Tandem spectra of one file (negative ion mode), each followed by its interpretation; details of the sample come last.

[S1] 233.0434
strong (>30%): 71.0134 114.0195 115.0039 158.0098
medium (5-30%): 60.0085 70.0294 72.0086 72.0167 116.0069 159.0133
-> No confident formula. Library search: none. The spectrum may be mixed. RT 511 s. Collision energy 40.

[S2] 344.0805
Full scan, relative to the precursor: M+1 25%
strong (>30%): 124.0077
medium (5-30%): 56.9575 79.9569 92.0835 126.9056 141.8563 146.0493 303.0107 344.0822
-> Candidate ion formulas, none certain: C14H18NO7S- 0.11. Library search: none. RT 520 s. Collision energy 40.

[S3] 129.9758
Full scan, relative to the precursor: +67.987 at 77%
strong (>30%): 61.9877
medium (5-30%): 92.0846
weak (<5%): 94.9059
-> Reads as inorganic or metal-containing ion. RT 523 s. Collision energy 40.

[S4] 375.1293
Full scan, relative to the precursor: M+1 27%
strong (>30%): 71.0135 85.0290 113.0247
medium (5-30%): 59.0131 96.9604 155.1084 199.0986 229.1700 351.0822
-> Ion C16H23O10-, likely [M-H]- of C16H24O10; structure open. RT 526 s. Collision energy 40.
Peak formulas, by exact mass: 59.0131 C2H3O2-; 71.0135 C3H3O2-; 85.0290 C4H5O2-; 113.0247 C5H5O3-; 155.1084 C9H15O2-; 199.0986 C10H15O4-

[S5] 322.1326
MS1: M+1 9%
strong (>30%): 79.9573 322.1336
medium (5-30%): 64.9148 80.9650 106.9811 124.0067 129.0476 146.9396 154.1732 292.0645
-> Candidate ion formulas, none certain: C13H24NO6S- 0.13. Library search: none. RT 530 s. Collision energy 40.

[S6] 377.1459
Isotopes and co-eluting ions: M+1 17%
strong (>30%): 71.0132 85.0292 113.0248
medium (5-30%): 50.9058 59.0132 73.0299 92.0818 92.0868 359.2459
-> No confident formula. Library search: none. RT 534 s. Collision energy 40.

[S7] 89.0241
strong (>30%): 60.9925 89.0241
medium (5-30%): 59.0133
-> Ion C3H5O3-, likely [M-H]- of C3H6O3; structure open. This scan alone may not settle the call. The spectrum may be mixed. RT 535 s. Collision energy 40.
Chance of each structure for C3H6O3 [M-H]-: Lactic acid, CC(O)C(=O)O: 32%; Dihydroxyacetone, O=C(CO)CO: 13%; oxetane-2,2-diol, OC1(O)CCO1: 8%; 3-hydroxypropionic acid, O=C(O)CCO: 6%; prop-2-ene-1,1,1-triol, C=CC(O)(O)O: 5%; not listed: 36%
Peak formulas, by exact mass: 59.0133 C2H3O2- (CH2O lost); 60.9925 CHO3- (C2H4 lost); 89.0241 C3H5O3- precursor

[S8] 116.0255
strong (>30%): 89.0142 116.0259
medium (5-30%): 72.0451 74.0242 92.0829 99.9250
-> Ion C6H2N3-, likely [M-H]- of C6H3N3; structure open. The spectrum may be mixed. RT 538 s. Collision energy 40.

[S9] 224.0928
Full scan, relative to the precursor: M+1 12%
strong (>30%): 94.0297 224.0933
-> Ion C11H14NO4-, likely [M-H]- of C11H15NO4; structure open. RT 545 s. Collision energy 40.
Peak formulas, by exact mass: 94.0297 C5H4NO-; 224.0933 C11H14NO4- precursor

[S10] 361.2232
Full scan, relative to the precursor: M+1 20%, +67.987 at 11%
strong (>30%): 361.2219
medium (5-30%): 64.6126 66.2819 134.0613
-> Ion formula C18H33O7-; adduct and structure open. This scan alone may not settle the call. RT 547 s. Collision energy 40.

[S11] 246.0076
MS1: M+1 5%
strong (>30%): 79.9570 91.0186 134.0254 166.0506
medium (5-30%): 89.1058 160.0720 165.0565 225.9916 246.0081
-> Losses from the precursor: SO3 to 166.0506. No confident formula. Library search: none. RT 548 s. Collision energy 40.

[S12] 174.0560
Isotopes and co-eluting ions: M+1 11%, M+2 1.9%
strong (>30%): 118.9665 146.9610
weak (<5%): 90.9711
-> Ion C10H8NO2-, likely [M-H]- of C10H9NO2; structure open. Much of the strong signal is not assigned to this ion. RT 549 s. Collision energy 40.

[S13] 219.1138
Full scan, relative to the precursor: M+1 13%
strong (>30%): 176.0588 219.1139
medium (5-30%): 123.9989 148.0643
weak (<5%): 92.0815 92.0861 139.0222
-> Ion C12H15N2O2-, likely [M-H]- of C12H16N2O2; structure open. RT 551 s. Collision energy 40.
Peak formulas, by exact mass: 176.0588 C9H8N2O2-•; 219.1139 C12H15N2O2- precursor

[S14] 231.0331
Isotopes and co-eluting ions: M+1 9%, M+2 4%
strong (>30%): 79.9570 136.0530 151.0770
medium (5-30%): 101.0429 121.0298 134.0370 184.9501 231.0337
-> Likely (4-ethyl-2-methoxyphenyl)oxidanesulfonic acid, CCc1ccc(OS(=O)(=O)O)c(OC)c1 (C9H12O5S, [M-H]-). Likely class: Organic sulfuric acids and derivatives. RT 570 s. Collision energy 40.
Chance of each structure for C9H12O5S [M-H]-: (4-ethyl-2-methoxyphenyl)oxidanesulfonic acid, CCc1ccc(OS(=O)(=O)O)c(OC)c1: 71%; not listed: 29%
Peak formulas, by exact mass: 101.0429 C5H9S-; 121.0298 C7H5O2-; 136.0530 C8H8O2-•; 151.0770 C9H11O2- (SO3 lost); 231.0337 C9H11O5S- precursor

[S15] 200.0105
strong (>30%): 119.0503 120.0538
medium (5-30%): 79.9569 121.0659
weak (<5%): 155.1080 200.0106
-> Ion C8H7O4S-, likely [M-H]- of C8H8O4S; structure open. The selected precursor is its M+1 isotope peak. RT 574 s. Collision energy 40.

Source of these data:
Species: Canis lupus familiaris
Acquired on: Thermo Q Exactive Orbitrap
Material: serum
Run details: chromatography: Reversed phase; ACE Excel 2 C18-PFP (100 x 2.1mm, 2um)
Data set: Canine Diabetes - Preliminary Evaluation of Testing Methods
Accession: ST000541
